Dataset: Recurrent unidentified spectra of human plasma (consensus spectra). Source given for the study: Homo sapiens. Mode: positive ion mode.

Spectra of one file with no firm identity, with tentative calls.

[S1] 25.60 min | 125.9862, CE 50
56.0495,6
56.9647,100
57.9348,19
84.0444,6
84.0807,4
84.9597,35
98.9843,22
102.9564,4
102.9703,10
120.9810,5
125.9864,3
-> Likely inorganic or metal-containing ion. Confidence 0.80.

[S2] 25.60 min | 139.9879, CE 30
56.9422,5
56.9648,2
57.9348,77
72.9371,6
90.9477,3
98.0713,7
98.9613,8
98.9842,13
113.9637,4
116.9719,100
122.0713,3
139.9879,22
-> Likely inorganic or metal-containing ion. Confidence 0.80.

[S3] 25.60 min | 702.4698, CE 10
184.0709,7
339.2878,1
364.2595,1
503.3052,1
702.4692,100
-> Best ion formula, uncertain: C37H69NO9P+.
